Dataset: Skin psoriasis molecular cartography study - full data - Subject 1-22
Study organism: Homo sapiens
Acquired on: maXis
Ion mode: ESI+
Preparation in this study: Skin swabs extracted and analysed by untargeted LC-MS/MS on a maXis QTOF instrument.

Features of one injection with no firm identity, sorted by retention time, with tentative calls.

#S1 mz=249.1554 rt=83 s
- '85.0588': 121
- '136.0727': 999 C6H11NNaO+
- '170.1093': 107
- '195.1376': 113 C12H19O2+ loss of H3N2Na
- '211.0513': 109
- '231.0771': 126
- '231.1529': 131
- '233.0436': 132
- '233.0666': 158
- '249.1573': 686 C12H22N2NaO2+ (precursor)
Best ion formula, uncertain: C12H22N2NaO2+. This ion alone may not settle the call. Estimated probability 0.86.

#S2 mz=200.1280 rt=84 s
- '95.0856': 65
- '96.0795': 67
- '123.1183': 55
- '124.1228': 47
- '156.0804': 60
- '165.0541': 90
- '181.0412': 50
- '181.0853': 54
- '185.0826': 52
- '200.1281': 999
Best ion formula, uncertain: C10H18NO3+.

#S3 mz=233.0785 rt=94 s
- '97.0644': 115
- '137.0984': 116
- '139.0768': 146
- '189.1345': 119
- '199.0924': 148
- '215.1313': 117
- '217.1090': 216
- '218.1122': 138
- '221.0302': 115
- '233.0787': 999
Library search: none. Formula: undetermined.

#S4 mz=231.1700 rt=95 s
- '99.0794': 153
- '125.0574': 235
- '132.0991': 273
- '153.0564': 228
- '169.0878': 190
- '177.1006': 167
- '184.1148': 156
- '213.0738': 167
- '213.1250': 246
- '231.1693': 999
Best ion formula, uncertain: C11H23N2O3+. A better scan would help confirm this. Some main peaks are unassigned, so the spectrum may be mixed.

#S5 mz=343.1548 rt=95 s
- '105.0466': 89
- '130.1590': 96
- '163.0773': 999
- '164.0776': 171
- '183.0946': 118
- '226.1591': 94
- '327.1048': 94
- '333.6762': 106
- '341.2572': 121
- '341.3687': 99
Composition C20H23O5+; not identified further. A better scan would help confirm this. Some main peaks are unassigned, so the spectrum may be mixed.

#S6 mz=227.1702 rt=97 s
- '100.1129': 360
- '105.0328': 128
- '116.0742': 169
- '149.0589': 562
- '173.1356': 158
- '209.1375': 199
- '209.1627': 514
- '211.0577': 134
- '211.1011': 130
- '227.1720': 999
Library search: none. Formula: undetermined.

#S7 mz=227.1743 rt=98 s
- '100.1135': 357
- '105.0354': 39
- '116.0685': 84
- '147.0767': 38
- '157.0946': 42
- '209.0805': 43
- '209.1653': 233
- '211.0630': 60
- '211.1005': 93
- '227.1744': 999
Best ion formula, uncertain: C12H23N2O2+. A better scan would help confirm this.

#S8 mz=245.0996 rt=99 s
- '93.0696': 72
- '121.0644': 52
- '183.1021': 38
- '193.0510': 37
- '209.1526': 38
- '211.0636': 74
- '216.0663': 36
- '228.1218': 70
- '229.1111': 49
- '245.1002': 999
Best ion formula, uncertain: C9H18NaO6+. This ion alone may not settle the call.

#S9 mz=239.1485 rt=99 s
- '89.0605': 114 C4H9O2+ (*CCOCCO)
- '133.0856': 327 C6H13O3+ (*CCOCCOCCO)
- '134.0895': 43
- '151.0984': 73
- '163.0763': 30
- '177.1111': 57 C8H17O4+ (*CCOCCOCCOCCO)
- '195.1141': 28
- '203.0995': 22
- '223.1172': 68 C9H19O6+ loss of CH4
- '239.1489': 999 C10H23O6+ (precursor)
Likely pentaethylene glycol, OCCOCCOCCOCCOCCO (C10H22O6, [M+H]+). A better scan would help confirm this. Estimated probability 0.83.
Possible structures for C10H22O6 [M+H]+ (probability): pentaethylene glycol, OCCOCCOCCOCCOCCO 83% | none of these 17%

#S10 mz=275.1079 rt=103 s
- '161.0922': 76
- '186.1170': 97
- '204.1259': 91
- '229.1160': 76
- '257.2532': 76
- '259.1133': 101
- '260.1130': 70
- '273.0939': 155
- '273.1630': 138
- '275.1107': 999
Best ion formula, uncertain: C10H20NaO7+. This ion alone may not settle the call.

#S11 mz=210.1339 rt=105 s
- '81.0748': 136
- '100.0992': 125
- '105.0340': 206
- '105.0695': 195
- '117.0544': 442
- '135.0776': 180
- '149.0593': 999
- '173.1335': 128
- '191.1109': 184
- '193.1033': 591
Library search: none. Formula: undetermined.

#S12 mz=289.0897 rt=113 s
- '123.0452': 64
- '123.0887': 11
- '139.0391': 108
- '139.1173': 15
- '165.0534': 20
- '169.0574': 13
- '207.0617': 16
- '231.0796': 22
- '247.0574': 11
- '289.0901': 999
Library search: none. Formula: undetermined.

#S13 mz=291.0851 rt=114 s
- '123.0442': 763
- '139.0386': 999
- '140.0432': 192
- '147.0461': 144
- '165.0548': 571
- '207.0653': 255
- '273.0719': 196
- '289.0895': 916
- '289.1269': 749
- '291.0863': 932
Tentatively epicatechin, Oc1cc(O)c2c(c1)OC(c1ccc(O)c(O)c1)C(O)C2 or a related isomer (C15H14O6, [M+H]+).

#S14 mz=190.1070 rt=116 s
- '95.0890': 21
- '107.0872': 21
- '108.9579': 23
- '118.0848': 57
- '144.1019': 999 C7H14NO2+ loss of CH2O2
- '145.1030': 45
- '155.0745': 46
- '172.0988': 185
- '173.0881': 44
- '190.1063': 412 C8H16NO4+ (precursor)
Composition C8H16NO4+; not identified further. A better scan would help confirm this. Estimated probability 0.95.

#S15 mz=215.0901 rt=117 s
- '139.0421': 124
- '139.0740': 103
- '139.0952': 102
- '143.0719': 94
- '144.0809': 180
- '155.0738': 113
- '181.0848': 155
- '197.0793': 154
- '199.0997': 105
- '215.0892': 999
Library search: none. Formula: undetermined. Neutral losses: H2O to 197.0793.
